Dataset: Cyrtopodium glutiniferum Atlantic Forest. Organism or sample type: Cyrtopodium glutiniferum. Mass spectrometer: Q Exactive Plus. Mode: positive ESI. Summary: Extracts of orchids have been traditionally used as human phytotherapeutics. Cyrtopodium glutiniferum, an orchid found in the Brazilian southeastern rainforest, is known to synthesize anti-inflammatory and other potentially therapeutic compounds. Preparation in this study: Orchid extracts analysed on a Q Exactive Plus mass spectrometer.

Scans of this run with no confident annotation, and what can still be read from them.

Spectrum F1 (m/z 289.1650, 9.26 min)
67.0549:338 (C5H7+); 79.0549:275 (C6H7+); 81.0342:307 (C5H5O+); 81.0707:417 (C6H9+); 83.0497:265 (C5H7O+); 85.0289:240 (C4H5O2+); 93.0706:395 (C7H9+); 95.0861:426 (C7H11+); 97.0287:230 (C5H5O2+); 97.0654:302 (C6H9O+); 99.0448:375 (C5H7O2+); 105.0704:344 (C8H9+); 107.0496:245 (C7H7O+); 107.0860:230 (C8H11+); 109.0287:371 (C6H5O2+); 109.0651:398 (C7H9O+); 119.0861:253 (C9H11+); 121.0653:782 (C8H9O+); 127.0395:477 (C6H7O3+); 147.1171:319 (C11H15+); 151.0393:499 (C8H7O3+); 175.1122:246 (C12H15O+); 193.1227:256 (C12H17O2+ loss of C2H8O4); 211.1333:294 (C12H19O3+ loss of C2H6O3); 217.1227:705 (C14H17O2+ loss of H8O4); 235.1331:1000 (C14H19O3+ loss of 3 H2O); 253.1438:832 (C14H21O4+ loss of 2 H2O); 254.1475:244
ID: Likely formula C14H24O6 ([M+H]+, ion C14H25O6+). Confidence 0.83.

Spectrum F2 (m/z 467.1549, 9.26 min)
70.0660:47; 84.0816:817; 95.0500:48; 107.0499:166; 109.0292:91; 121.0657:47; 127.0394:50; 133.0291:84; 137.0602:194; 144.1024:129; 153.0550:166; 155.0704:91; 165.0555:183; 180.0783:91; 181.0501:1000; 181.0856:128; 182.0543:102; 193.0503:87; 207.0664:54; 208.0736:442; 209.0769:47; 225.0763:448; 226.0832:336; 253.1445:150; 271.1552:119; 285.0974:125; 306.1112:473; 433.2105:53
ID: By mass alone: 153.0550 C8H9O3+, 144.1024 C7H14NO2+, 127.0394 C6H7O3+, 109.0292 C6H5O2+, 107.0499 C7H7O+, 84.0816 C5H10N+. Ranked ion formulas (unconfirmed): C16H28N4O10P+ 0.13.

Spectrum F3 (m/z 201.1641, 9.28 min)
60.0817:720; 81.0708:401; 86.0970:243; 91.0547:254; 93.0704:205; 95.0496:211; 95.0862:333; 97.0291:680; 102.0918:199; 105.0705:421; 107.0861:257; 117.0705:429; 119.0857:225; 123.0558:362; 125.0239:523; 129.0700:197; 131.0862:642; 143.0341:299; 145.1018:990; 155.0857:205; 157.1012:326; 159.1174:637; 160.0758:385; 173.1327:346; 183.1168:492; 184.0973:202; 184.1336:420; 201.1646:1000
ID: Precursor loses C2H4 to 173.1327, C3H6 to 159.1174, C4H8 to 145.1018. By mass alone: 159.1174 C12H15+, 145.1018 C11H13+, 131.0862 C10H11+, 119.0857 C9H11+, 117.0705 C9H9+, 107.0861 C8H11+, 105.0705 C8H9+, 95.0862 C7H11+, 93.0704 C7H9+, 91.0547 C7H7+, 81.0708 C6H9+.

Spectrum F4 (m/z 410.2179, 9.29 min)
84.0815:1000 (C5H10N+); 85.0848:60; 105.0706:97 (C8H9+); 107.0499:30; 144.1023:164 (C7H14NO2+); 288.1446:49; 410.2194:550 (precursor)
ID: Best ion formula, uncertain: C21H32NO7+. Confidence 0.61.

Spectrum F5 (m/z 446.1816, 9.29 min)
69.0344:38; 70.0660:187 (C4H8N+); 85.0291:99 (C4H5O2+); 86.0971:52 (C5H12N+); 91.0548:40 (C7H7+); 97.0292:42 (C5H5O2+); 109.0289:67 (C6H5O2+); 119.0495:79 (C8H7O+); 120.0815:42 (C8H10N+); 121.0654:261 (C8H9O+); 127.0396:63 (C6H7O3+); 147.0445:1000 (C9H7O2+); 148.0478:93; 183.1499:88; 205.0713:61 (C8H13O6+); 207.0657:37; 211.1447:50; 230.1397:45 (C11H20NO4+); 284.1290:738 (C17H18NO3+); 285.1324:148
ID: Tentatively O=C(C=Cc1ccc(OC2OC(CO)C(O)C(O)C2O)cc1)NCCc1ccc(O)cc1 or a related isomer (C23H27NO8, [M+H]+). Class: Organooxygen compounds. Confidence 0.52.
Structure candidates for C23H27NO8 [M+H]+, most likely first: O=C(C=Cc1ccc(O)cc1)NCCc1ccc(OC2OC(CO)C(O)C(O)C2O)cc1 0.30; O=C(C=Cc1ccc(OC2OC(CO)C(O)C(O)C2O)cc1)NCCc1ccc(O)cc1 0.30; something else 0.40

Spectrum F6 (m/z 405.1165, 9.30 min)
81.0704:44 (C6H9+); 85.0290:46 (C4H5O2+); 91.0550:19 (C7H7+); 95.0863:21 (C7H11+); 107.0497:116 (C7H7O+); 107.0860:19 (C8H11+); 109.0654:22 (C7H9O+); 119.0860:19 (C9H11+); 121.0656:41 (C8H9O+); 121.1018:20 (C9H13+); 133.1015:47 (C10H13+); 137.0599:42 (C8H9O2+); 138.0552:54; 147.1173:21 (C11H15+); 151.0757:23 (C9H11O2+); 167.0709:46 (C9H11O3+); 173.1334:20 (C13H17+); 178.0997:70 (C11H14O2+•); 179.0701:19; 181.0867:177 (C10H13O3+); 194.0946:24; 209.0813:18 (C11H13O4+); 209.1183:95 (C12H17O3+); 209.1544:54 (C13H21O2+); 227.1284:292 (C12H19O4+); 227.1634:108; 244.0978:53; 405.1163:1000 (precursor)
ID: Likely formula C15H26O10 ([M+K]+, ion C15H26KO10+). Another ion of the same compound would help confirm this. Confidence 0.84.

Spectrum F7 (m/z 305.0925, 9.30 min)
70.0658:6; 135.0917:15; 151.0393:13 (C8H7O3+); 204.0814:5; 219.1748:14; 231.0922:32 (C16H11N2+ loss of C2H2O3); 241.0768:10 (C17H9N2+ loss of CH2O2 + H2O); 242.0833:11; 258.0805:21 (C17H10N2O+•); 259.0872:167 (C17H11N2O+ loss of CH2O2); 260.0908:42; 287.0822:43 (C18H11N2O2+ loss of H2O); 288.0857:11; 305.0929:1000 (precursor)
ID: Likely formula C18H12N2O3 ([M+H]+, ion C18H13N2O3+). Confidence 0.77.
Structure candidates for C18H12N2O3 [M+H]+, most likely first: O=C(O)c1cc2c([nH]c3ccccc32)c(-c2ccc(O)cc2)n1 0.17; 2-(1-oxo-9H-pyrido[3,4-b]indol-2-yl)benzoic acid, O=C(O)c1ccccc1-n1ccc2c([nH]c3ccccc32)c1=O 0.04; something else 0.79

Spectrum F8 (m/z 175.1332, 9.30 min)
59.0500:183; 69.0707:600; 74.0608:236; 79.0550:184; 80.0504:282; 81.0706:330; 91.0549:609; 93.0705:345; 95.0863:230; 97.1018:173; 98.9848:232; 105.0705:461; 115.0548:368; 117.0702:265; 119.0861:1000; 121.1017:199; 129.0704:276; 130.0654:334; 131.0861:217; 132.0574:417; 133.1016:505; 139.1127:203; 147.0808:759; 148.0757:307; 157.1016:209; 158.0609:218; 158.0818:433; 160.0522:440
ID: Precursor loses 2 H2O to 139.1127, 3 H2O to 121.1017. By mass alone: 97.1018 C7H13+.
